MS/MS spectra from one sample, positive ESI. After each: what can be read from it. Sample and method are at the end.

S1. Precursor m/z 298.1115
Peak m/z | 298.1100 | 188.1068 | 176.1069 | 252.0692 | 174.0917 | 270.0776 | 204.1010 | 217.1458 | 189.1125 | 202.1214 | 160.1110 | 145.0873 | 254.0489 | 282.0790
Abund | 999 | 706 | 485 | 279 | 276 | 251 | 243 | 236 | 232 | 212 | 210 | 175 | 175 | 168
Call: Tentative composition C14H20NO4S+. Confidence 0.70. Eluted at 200 s.
Peak formulas, by exact mass: m/z 160.1110 C11H14N+ (loss of C3H6O4S); m/z 174.0917 C11H12NO+ (loss of C3H8O3S); m/z 176.1069 C11H14NO+ (loss of C3H6O3S); m/z 188.1068 C12H14NO+ (loss of C2H6O3S); m/z 202.1214 C13H16NO+ (loss of CH4O3S); m/z 204.1010 C12H14NO2+ (loss of C2H6O2S); m/z 217.1458 C14H19NO+•; m/z 252.0692 C12H14NO3S+ (loss of C2H6O); m/z 254.0489 C11H12NO4S+ (loss of C3H8); m/z 270.0776 C12H16NO4S+ (loss of C2H4); m/z 282.0790 C13H16NO4S+ (loss of CH4); m/z 298.1100 precursor

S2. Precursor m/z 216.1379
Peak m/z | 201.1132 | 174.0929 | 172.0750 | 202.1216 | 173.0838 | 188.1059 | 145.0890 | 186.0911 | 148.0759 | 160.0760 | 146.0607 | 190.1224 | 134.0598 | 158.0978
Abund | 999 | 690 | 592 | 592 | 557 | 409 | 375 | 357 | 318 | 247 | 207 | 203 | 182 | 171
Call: Composition C14H18NO+; not identified further. Confidence 0.98. Eluted at 239 s.
Peak formulas, by exact mass: m/z 134.0598 C8H8NO+ (loss of C6H10); m/z 145.0890 C10H11N+•; m/z 146.0607 C9H8NO+ (loss of C5H10); m/z 148.0759 C9H10NO+ (loss of C5H8); m/z 160.0760 C10H10NO+ (loss of C4H8); m/z 172.0750 C11H10NO+ (loss of C3H8); m/z 173.0838 C11H11NO+•; m/z 186.0911 C12H12NO+ (loss of C2H6); m/z 188.1059 C12H14NO+ (loss of C2H4); m/z 190.1224 C12H16NO+ (loss of C2H2); m/z 202.1216 C13H16NO+ (loss of CH2)

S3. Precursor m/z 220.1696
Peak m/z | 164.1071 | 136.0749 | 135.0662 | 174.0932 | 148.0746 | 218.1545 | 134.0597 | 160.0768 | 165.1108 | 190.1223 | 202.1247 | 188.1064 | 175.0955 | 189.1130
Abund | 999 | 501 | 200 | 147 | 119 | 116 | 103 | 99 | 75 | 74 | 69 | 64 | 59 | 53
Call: [M+H]+ of C14H21NO; a weak lead is 6-Ethoxy-2,3,4-trimethyl-1,2,3,4-tetrahydroquinoline, CCOc1ccc2c(c1)C(C)CC(C)(C)N2 or something close to it. Class: Quinolines and derivatives. Confidence 0.52. Eluted at 254 s.
Peak formulas, by exact mass: m/z 134.0597 C8H8NO+ (loss of C6H14); m/z 136.0749 C8H10NO+ (loss of C6H12); m/z 148.0746 C9H10NO+ (loss of C5H12); m/z 164.1071 C10H14NO+ (loss of C4H8); m/z 190.1223 C12H16NO+ (loss of C2H6)
Candidates for C14H21NO [M+H]+, with the chance of each: 6-Ethoxy-2,3,4-trimethyl-1,2,3,4-tetrahydroquinoline, CCOc1ccc2c(c1)C(C)CC(C)(C)N2: 0.37; 1-ethyl-2,2,4-trimethyl-3,4-dihydroquinolin-7-ol, CCN1c2cc(O)ccc2C(C)CC1(C)C: 0.03; 8-ethoxy-2,2,4-trimethyl-3,4-dihydro-1H-quinoline, CCOc1cccc2c1NC(C)(C)CC2C: 0.03; not listed: 0.57

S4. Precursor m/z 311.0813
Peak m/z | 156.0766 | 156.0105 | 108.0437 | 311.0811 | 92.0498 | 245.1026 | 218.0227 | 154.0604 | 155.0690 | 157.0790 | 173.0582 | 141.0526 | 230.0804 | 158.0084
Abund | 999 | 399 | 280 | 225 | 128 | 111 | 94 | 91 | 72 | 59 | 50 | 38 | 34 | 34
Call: [M+H]+ of C12H14N4O4S, probably Sulfadimethoxine, COc1cc(NS(=O)(=O)c2ccc(N)cc2)nc(OC)n1. Class: Benzene and substituted derivatives. Confidence 0.79. Eluted at 260 s.
Peak formulas, by exact mass: m/z 92.0498 C6H6N+ (*c1ccc(N)cc1); m/z 108.0437 C6H6NO+; m/z 154.0604 C6H8N3O2+ (*Nc1cc(OC)nc(OC)n1); m/z 156.0105 C6H6NO2S+ (*S(=O)(=O)c1ccc(N)cc1); m/z 156.0766 C6H10N3O2+ (*Nc1cc(OC)nc(OC)n1); m/z 218.0227 C6H8N3O4S+ (*S(=O)(=O)Nc1cc(OC)nc(OC)n1); m/z 245.1026 C12H13N4O2+ (loss of H2O2S); m/z 311.0811 precursor
Candidates for C12H14N4O4S [M+H]+, with the chance of each: Sulfadimethoxine, COc1cc(NS(=O)(=O)c2ccc(N)cc2)nc(OC)n1: 0.79; sulphamoprine, COc1cc(OC)nc(NS(=O)(=O)c2ccc(N)cc2)n1: 0.09; Sulfadoxine, COc1ncnc(NS(=O)(=O)c2ccc(N)cc2)c1OC: 0.05; not listed: 0.07

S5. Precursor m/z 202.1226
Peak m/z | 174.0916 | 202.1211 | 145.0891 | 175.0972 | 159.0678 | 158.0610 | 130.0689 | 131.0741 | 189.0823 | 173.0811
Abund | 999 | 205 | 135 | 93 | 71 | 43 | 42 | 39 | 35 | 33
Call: Tentatively 6-ethoxy-2,4-dimethylquinoline, CCOc1ccc2nc(C)cc(C)c2c1 (C13H15NO, [M+H]+). Class: Quinolines and derivatives. Confidence 0.68. Eluted at 261 s.
Peak formulas, by exact mass: m/z 145.0891 C10H11N+•; m/z 174.0916 C11H12NO+ (loss of C2H4); m/z 202.1211 precursor
Candidates for C13H15NO [M+H]+, with the chance of each: 6-ethoxy-2,4-dimethylquinoline, CCOc1ccc2nc(C)cc(C)c2c1: 0.68; not listed: 0.32

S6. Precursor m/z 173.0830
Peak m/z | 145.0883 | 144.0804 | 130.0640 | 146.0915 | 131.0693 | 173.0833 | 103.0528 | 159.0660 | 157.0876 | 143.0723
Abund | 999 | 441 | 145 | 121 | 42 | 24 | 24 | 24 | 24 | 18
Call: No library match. Formula: undetermined. Neutral losses: CO to 145.0883. Fragments with one fitting formula: 144.0804 C10H10N+. Eluted at 281 s.

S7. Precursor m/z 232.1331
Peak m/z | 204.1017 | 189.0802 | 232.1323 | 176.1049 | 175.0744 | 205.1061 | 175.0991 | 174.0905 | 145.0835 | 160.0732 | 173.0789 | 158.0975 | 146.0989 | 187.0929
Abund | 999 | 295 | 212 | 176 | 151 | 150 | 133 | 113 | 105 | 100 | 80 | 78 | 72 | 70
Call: Ion C14H18NO2+, likely [M+H]+ of C14H17NO2; structure open. A better scan would help confirm this. Confidence 0.86. Eluted at 284 s.
Peak formulas, by exact mass: m/z 174.0905 C11H12NO+ (loss of C3H6O); m/z 175.0744 C11H11O2+ (loss of C3H7N); m/z 175.0991 C11H13NO+•; m/z 204.1017 C12H14NO2+ (loss of C2H4); m/z 232.1323 precursor

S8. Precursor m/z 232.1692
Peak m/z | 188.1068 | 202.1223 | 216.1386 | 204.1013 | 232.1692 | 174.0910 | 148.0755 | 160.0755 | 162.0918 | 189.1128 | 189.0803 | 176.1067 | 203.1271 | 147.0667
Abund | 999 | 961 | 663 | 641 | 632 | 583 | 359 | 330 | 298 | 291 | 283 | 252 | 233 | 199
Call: Ion C15H22NO+, likely [M+H]+ of C15H21NO; structure open. Confidence 0.83. Eluted at 290 s.
Peak formulas, by exact mass: m/z 148.0755 C9H10NO+ (loss of C6H12); m/z 160.0755 C10H10NO+ (loss of C5H12); m/z 162.0918 C10H12NO+ (loss of C5H10); m/z 174.0910 C11H12NO+ (loss of C4H10); m/z 176.1067 C11H14NO+ (loss of C4H8); m/z 188.1068 C12H14NO+ (loss of C3H8); m/z 202.1223 C13H16NO+ (loss of C2H6); m/z 216.1386 C14H18NO+ (loss of CH4); m/z 232.1692 precursor
Candidates for C15H21NO [M+H]+, with the chance of each: 6-ethoxy-1,2,2,4-tetramethylquinoline, CCOc1ccc2c(c1)C(C)=CC(C)(C)N2C: 0.11; not listed: 0.89

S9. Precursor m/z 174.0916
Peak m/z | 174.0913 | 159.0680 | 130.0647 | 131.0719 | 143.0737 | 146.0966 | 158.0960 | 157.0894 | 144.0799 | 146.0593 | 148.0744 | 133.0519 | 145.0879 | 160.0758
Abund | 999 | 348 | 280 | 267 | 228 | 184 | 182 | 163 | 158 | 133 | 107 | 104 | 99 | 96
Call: Composition C11H12NO+; not identified further. A better scan would help confirm this. Confidence 0.97. Eluted at 295 s.
Peak formulas, by exact mass: m/z 130.0647 C9H8N+ (loss of C2H4O); m/z 131.0719 C9H9N+•; m/z 133.0519 C8H7NO+•; m/z 143.0737 C10H9N+•; m/z 144.0799 C10H10N+ (loss of CH2O); m/z 145.0879 C10H11N+•; m/z 146.0593 C9H8NO+ (loss of C2H4); m/z 146.0966 C10H12N+ (loss of CO); m/z 157.0894 C11H11N+•; m/z 159.0680 C10H9NO+•; m/z 160.0758 C10H10NO+ (loss of CH2); m/z 174.0913 precursor

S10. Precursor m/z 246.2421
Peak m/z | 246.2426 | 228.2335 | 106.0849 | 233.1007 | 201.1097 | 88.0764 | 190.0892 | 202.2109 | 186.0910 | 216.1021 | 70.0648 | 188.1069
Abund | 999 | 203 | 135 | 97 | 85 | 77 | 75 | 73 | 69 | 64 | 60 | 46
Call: Composition C14H32NO2+; not identified further. A better scan would help confirm this. Eluted at 303 s.

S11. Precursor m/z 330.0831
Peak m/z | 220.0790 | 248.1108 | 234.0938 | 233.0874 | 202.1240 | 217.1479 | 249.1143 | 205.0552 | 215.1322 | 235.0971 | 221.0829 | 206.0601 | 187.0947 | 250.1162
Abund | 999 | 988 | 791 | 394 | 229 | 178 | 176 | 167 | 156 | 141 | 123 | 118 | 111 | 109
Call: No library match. Candidate ion formulas, none certain: C14H20NO4S2+ (score 0.18, explains 68%). Neutral losses: HPO3 to 250.1162. Eluted at 318 s.

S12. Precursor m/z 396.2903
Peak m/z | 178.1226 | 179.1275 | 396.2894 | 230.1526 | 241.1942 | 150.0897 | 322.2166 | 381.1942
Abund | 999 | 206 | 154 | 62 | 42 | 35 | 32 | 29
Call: Ion C26H38NO2+, likely [M+H]+ of C26H37NO2; structure open. Confidence 0.86. Eluted at 364 s.
Peak formulas, by exact mass: m/z 178.1226 C11H16NO+; m/z 230.1526 C15H20NO+ (loss of C11H18O); m/z 241.1942 C18H25+ (loss of C8H13NO2); m/z 396.2894 precursor

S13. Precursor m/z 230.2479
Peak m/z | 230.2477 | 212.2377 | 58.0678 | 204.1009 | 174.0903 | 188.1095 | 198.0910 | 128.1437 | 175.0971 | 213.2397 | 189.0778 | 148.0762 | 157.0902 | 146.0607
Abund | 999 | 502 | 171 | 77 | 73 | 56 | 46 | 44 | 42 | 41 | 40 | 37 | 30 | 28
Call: Ion C14H32NO+, likely [M+H]+ of C14H31NO; structure open. Confidence 0.89. Eluted at 368 s.
Peak formulas, by exact mass: m/z 128.1437 C8H18N+ (loss of C6H14O); m/z 212.2377 C14H30N+ (loss of H2O); m/z 230.2477 precursor

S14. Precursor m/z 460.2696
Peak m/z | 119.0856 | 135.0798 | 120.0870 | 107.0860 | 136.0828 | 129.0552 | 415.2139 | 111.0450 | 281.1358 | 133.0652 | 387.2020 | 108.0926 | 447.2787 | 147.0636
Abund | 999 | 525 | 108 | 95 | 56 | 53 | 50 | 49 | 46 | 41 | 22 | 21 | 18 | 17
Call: Ion C26H38NO6+, likely [M+NH4]+ of C26H34O6; structure open. A better scan would help confirm this. Confidence 0.75. Eluted at 379 s.
Peak formulas, by exact mass: m/z 107.0860 C8H11+; m/z 119.0856 C9H11+; m/z 129.0552 C6H9O3+; m/z 133.0652 C9H9O+; m/z 135.0798 C9H11O+

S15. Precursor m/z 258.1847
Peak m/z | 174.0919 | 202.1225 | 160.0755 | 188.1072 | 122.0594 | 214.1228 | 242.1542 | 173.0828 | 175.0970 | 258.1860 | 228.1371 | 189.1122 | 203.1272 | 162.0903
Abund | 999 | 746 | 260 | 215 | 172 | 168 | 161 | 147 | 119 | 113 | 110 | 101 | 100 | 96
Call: Ion C17H24NO+, likely [M+H]+ of C17H23NO; structure open. Confidence 0.81. Eluted at 380 s.
Peak formulas, by exact mass: m/z 122.0594 C7H8NO+ (loss of C10H16); m/z 160.0755 C10H10NO+ (loss of C7H14); m/z 162.0903 C10H12NO+ (loss of C7H12); m/z 173.0828 C11H11NO+•; m/z 174.0919 C11H12NO+ (loss of C6H12); m/z 188.1072 C12H14NO+ (loss of C5H10); m/z 202.1225 C13H16NO+ (loss of C4H8); m/z 214.1228 C14H16NO+ (loss of C3H8); m/z 228.1371 C15H18NO+ (loss of C2H6); m/z 242.1542 C16H20NO+ (loss of CH4); m/z 258.1860 precursor

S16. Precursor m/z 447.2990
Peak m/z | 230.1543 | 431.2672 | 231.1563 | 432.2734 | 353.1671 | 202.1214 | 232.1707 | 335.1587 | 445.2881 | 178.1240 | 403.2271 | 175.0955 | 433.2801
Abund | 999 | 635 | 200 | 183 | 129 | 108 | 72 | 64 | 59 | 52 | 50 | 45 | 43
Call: Ion C29H39N2O2+, likely [M+H]+ of C29H38N2O2; structure open. Confidence 0.73. Eluted at 400 s.
Peak formulas, by exact mass: m/z 202.1214 C13H16NO+; m/z 230.1543 C15H20NO+; m/z 232.1707 C15H22NO+; m/z 431.2672 C28H35N2O2+ (loss of CH4)

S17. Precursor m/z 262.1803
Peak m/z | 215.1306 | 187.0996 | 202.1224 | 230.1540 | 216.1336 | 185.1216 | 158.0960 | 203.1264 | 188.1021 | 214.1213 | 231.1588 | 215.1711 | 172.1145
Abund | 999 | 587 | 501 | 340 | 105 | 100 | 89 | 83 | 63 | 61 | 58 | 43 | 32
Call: Ion C16H24NO2+, likely [M+H]+ of C16H23NO2; structure open. Confidence 0.71. Eluted at 401 s.
Peak formulas, by exact mass: m/z 158.0960 C11H12N+ (loss of C5H12O2); m/z 187.0996 C12H13NO+•; m/z 202.1224 C13H16NO+ (loss of C3H8O); m/z 214.1213 C14H16NO+ (loss of C2H8O); m/z 215.1306 C14H17NO+•; m/z 230.1540 C15H20NO+ (loss of CH4O)

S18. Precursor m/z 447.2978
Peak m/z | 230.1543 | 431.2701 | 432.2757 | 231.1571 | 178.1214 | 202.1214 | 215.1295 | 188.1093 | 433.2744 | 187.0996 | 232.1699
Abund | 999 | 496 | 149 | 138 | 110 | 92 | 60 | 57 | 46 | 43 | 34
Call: Ion C29H39N2O2+, likely [M+H]+ of C29H38N2O2; structure open. Confidence 0.75. Eluted at 401 s.
Peak formulas, by exact mass: m/z 178.1214 C11H16NO+; m/z 202.1214 C13H16NO+; m/z 230.1543 C15H20NO+; m/z 431.2701 C28H35N2O2+ (loss of CH4)

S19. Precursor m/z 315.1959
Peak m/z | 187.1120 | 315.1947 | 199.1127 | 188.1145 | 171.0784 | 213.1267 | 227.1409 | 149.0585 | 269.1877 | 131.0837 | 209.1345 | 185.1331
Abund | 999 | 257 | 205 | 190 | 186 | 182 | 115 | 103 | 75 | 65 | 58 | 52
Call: Tentative composition C20H27O3+. The call may need more than this one scan. Confidence 0.73. Eluted at 406 s.
Peak formulas, by exact mass: m/z 185.1331 C14H17+ (loss of C6H10O3); m/z 187.1120 C13H15O+ (loss of C7H12O2); m/z 199.1127 C14H15O+ (loss of C6H12O2); m/z 213.1267 C15H17O+ (loss of C5H10O2); m/z 315.1947 precursor

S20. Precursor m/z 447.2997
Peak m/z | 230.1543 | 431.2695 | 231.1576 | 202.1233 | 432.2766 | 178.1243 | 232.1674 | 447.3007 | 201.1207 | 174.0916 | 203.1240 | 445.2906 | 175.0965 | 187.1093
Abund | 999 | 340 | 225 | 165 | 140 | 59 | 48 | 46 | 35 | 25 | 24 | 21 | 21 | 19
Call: Ion C29H39N2O2+, likely [M+H]+ of C29H38N2O2; structure open. Confidence 0.75. Eluted at 410 s.
Peak formulas, by exact mass: m/z 202.1233 C13H16NO+; m/z 230.1543 C15H20NO+; m/z 431.2695 C28H35N2O2+ (loss of CH4); m/z 432.2766 C28H36N2O2+•; m/z 447.3007 precursor

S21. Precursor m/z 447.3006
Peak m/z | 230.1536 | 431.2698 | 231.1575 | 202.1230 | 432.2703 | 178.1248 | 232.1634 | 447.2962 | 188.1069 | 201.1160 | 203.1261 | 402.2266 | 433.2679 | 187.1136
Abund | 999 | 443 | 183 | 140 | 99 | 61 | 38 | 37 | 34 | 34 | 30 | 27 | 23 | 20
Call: Ion C29H39N2O2+, likely [M+H]+ of C29H38N2O2; structure open. Confidence 0.75. Eluted at 411 s.
Peak formulas, by exact mass: m/z 202.1230 C13H16NO+; m/z 230.1536 C15H20NO+; m/z 431.2698 C28H35N2O2+ (loss of CH4); m/z 447.2962 precursor

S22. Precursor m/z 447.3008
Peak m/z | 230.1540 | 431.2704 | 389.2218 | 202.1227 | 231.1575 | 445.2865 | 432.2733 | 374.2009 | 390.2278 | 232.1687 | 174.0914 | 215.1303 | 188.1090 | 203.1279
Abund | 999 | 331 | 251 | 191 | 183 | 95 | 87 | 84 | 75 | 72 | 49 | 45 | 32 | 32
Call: Ion C29H39N2O2+, likely [M+H]+ of C29H38N2O2; structure open. Confidence 0.80. Eluted at 424 s.
Peak formulas, by exact mass: m/z 174.0914 C11H12NO+; m/z 202.1227 C13H16NO+; m/z 230.1540 C15H20NO+; m/z 232.1687 C15H22NO+; m/z 389.2218 C25H29N2O2+ (loss of C4H10); m/z 431.2704 C28H35N2O2+ (loss of CH4)

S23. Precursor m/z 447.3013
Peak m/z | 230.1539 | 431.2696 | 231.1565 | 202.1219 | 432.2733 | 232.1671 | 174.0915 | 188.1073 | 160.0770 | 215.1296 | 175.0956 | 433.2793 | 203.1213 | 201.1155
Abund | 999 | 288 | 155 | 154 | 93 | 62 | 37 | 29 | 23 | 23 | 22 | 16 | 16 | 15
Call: Ion C29H39N2O2+, likely [M+H]+ of C29H38N2O2; structure open. Confidence 0.76. Eluted at 427 s.
Peak formulas, by exact mass: m/z 202.1219 C13H16NO+; m/z 230.1539 C15H20NO+; m/z 431.2696 C28H35N2O2+ (loss of CH4)

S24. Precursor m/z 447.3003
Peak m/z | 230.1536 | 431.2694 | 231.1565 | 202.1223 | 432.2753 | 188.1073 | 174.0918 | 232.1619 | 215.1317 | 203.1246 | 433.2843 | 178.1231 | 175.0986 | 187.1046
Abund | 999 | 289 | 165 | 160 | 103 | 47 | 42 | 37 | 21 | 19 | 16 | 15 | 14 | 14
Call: Ion C29H39N2O2+, likely [M+H]+ of C29H38N2O2; structure open. Confidence 0.76. Eluted at 429 s.
Peak formulas, by exact mass: m/z 174.0918 C11H12NO+; m/z 188.1073 C12H14NO+; m/z 202.1223 C13H16NO+; m/z 230.1536 C15H20NO+; m/z 431.2694 C28H35N2O2+ (loss of CH4)

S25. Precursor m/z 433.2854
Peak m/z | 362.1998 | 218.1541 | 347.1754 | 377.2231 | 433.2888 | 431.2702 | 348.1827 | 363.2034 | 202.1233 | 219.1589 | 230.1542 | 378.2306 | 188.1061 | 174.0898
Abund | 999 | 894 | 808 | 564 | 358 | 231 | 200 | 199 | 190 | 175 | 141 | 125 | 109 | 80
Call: Tentative composition C28H37N2O2+. Confidence 0.70. Eluted at 447 s.
Peak formulas, by exact mass: m/z 188.1061 C12H14NO+; m/z 202.1233 C13H16NO+; m/z 218.1541 C14H20NO+; m/z 230.1542 C15H20NO+; m/z 347.1754 C22H23N2O2+ (loss of C6H14); m/z 348.1827 C22H24N2O2+•; m/z 362.1998 C23H26N2O2+•; m/z 377.2231 C24H29N2O2+ (loss of C4H8); m/z 378.2306 C24H30N2O2+•; m/z 433.2888 precursor

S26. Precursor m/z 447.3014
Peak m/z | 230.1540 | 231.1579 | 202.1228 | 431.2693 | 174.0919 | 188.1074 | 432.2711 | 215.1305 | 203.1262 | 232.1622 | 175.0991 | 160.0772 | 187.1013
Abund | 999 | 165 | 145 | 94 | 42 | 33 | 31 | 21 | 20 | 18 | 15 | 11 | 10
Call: Ion C29H39N2O2+, likely [M+H]+ of C29H38N2O2; structure open. Confidence 0.76. Eluted at 452 s.
Peak formulas, by exact mass: m/z 174.0919 C11H12NO+; m/z 202.1228 C13H16NO+; m/z 230.1540 C15H20NO+; m/z 431.2693 C28H35N2O2+ (loss of CH4)

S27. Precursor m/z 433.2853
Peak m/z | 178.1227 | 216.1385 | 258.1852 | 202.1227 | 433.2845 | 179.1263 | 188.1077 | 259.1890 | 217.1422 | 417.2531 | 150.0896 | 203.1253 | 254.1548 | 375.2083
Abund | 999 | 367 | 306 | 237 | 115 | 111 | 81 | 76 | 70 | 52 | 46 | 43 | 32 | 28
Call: Tentative composition C28H37N2O2+. Confidence 0.51. Eluted at 460 s.
Peak formulas, by exact mass: m/z 178.1227 C11H16NO+; m/z 188.1077 C12H14NO+; m/z 202.1227 C13H16NO+; m/z 216.1385 C14H18NO+; m/z 258.1852 C17H24NO+ (loss of C11H13NO); m/z 417.2531 C27H33N2O2+ (loss of CH4); m/z 433.2845 precursor

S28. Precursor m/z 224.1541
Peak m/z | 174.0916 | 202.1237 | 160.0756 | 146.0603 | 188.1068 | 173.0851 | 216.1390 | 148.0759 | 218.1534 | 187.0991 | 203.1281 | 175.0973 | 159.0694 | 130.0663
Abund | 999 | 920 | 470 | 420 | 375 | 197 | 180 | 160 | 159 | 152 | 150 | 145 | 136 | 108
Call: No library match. Formula: undetermined. Eluted at 472 s.

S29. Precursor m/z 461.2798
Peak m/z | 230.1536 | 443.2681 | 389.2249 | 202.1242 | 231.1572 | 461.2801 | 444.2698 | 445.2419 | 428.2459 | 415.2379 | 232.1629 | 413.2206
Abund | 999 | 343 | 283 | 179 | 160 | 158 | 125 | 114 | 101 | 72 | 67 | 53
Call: Ion C29H37N2O3+, likely [M+H]+ of C29H36N2O3; structure open. Confidence 0.80. Eluted at 485 s.
Peak formulas, by exact mass: m/z 230.1536 C15H20NO+; m/z 413.2206 C27H29N2O2+ (loss of C2H8O); m/z 415.2379 C27H31N2O2+ (loss of C2H6O); m/z 428.2459 C28H32N2O2+•; m/z 443.2681 C29H35N2O2+ (loss of H2O); m/z 461.2801 precursor

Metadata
Source given for the study: food metagenome
Acquired on: maXis
Setting: liquid
Food category: reference material_animalfeedorsupplement
Method: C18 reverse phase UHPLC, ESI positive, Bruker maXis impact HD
Extract: ethanol-water (9:1)
Title: GFOP - Food - Beverage - Data set 1
Repository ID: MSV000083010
